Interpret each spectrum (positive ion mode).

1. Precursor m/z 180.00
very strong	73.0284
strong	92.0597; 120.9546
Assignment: Likely inorganic or metal-containing ion. This scan alone may not settle the call. RT 3.9 min.

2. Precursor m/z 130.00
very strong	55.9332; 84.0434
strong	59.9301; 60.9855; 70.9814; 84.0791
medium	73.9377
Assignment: Likely inorganic or metal-containing ion. RT 3.9 min.

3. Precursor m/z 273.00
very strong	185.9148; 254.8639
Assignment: Likely inorganic or metal-containing ion. This scan alone may not settle the call. RT 3.8 min.

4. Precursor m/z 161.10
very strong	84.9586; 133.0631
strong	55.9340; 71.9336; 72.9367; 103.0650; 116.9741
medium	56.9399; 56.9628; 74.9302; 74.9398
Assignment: Likely inorganic or metal-containing ion. This scan alone may not settle the call. RT 3.9 min.

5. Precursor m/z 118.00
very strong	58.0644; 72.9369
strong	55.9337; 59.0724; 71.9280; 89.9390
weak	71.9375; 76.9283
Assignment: Likely inorganic or metal-containing ion. RT 3.9 min.

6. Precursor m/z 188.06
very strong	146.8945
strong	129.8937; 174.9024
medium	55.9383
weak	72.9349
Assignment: Likely inorganic or metal-containing ion. RT 3.8 min.

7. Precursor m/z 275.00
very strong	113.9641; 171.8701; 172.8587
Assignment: Likely inorganic or metal-containing ion. This scan alone may not settle the call. RT 3.8 min.

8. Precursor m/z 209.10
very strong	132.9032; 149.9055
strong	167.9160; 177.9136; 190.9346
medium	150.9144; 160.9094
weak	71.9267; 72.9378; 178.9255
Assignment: Likely inorganic or metal-containing ion. RT 3.9 min.

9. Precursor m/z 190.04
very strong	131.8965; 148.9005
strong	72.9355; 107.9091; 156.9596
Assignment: Likely inorganic or metal-containing ion. This scan alone may not settle the call. RT 3.9 min.

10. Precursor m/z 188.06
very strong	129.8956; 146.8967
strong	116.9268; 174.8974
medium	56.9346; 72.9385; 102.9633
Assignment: Likely inorganic or metal-containing ion. RT 3.9 min.

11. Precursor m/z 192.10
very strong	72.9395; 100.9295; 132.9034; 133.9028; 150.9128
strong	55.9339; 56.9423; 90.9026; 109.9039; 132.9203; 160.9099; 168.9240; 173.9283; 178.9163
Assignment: Likely inorganic or metal-containing ion. RT 3.9 min.

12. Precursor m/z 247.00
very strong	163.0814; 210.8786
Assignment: Likely inorganic or metal-containing ion. This scan alone may not settle the call. RT 3.9 min.

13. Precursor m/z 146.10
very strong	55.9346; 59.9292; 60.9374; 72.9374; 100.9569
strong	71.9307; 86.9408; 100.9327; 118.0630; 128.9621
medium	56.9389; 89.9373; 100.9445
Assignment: Likely inorganic or metal-containing ion. RT 3.9 min.

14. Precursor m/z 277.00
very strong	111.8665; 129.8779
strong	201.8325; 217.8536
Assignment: Likely inorganic or metal-containing ion. This scan alone may not settle the call. RT 3.8 min.

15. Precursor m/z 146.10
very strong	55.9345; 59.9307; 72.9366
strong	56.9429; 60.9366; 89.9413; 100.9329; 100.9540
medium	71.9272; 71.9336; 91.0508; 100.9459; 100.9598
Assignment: Likely inorganic or metal-containing ion. RT 3.8 min.

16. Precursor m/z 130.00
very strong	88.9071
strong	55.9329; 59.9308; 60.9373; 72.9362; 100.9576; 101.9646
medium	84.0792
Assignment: Likely inorganic or metal-containing ion. RT 3.8 min.

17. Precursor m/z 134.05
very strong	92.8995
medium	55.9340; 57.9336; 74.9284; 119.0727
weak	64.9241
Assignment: Likely inorganic or metal-containing ion. RT 3.9 min.

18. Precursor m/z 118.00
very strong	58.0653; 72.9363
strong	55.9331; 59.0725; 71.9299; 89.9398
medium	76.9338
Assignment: Likely inorganic or metal-containing ion. RT 3.8 min.

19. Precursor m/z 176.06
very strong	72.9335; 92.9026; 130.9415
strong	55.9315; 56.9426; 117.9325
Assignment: Likely inorganic or metal-containing ion. RT 3.9 min.

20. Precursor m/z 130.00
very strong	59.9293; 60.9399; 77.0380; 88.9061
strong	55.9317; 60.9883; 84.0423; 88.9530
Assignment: Likely inorganic or metal-containing ion. RT 3.9 min.

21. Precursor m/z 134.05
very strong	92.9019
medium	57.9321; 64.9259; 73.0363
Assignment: Likely inorganic or metal-containing ion. This scan alone may not settle the call. RT 3.9 min.

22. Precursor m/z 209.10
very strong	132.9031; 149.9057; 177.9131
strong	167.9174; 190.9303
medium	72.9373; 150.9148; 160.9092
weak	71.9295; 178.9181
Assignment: Likely inorganic or metal-containing ion. RT 3.9 min.

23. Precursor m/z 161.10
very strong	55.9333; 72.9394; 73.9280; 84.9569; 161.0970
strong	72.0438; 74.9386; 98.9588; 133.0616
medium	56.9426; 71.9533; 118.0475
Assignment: Likely inorganic or metal-containing ion. This scan alone may not settle the call. RT 3.9 min.

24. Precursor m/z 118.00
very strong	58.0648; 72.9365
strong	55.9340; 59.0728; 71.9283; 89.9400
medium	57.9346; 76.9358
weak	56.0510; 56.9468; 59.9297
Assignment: Likely inorganic or metal-containing ion. RT 3.9 min.

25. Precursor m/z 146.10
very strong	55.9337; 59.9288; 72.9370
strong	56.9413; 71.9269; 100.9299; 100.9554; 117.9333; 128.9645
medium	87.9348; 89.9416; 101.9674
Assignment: Likely inorganic or metal-containing ion. RT 3.9 min.

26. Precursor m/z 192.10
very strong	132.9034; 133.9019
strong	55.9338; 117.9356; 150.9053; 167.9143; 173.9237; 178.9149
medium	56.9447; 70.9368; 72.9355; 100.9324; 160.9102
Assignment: Likely inorganic or metal-containing ion. RT 3.9 min.

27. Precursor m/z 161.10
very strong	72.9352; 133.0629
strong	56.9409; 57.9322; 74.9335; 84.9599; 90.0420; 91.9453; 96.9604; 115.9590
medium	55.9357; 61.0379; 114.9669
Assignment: Likely inorganic or metal-containing ion. This scan alone may not settle the call. RT 3.8 min.

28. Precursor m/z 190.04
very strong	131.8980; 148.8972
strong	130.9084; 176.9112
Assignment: Likely inorganic or metal-containing ion. This scan alone may not settle the call. RT 3.9 min.

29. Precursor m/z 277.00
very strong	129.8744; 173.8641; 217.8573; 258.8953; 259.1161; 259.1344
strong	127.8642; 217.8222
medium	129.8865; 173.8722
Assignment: Likely inorganic or metal-containing ion. This scan alone may not settle the call. RT 3.9 min.

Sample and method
Mass spectrometer: ABI Sciex 5600 TripleTOF
Run type: standard
Sample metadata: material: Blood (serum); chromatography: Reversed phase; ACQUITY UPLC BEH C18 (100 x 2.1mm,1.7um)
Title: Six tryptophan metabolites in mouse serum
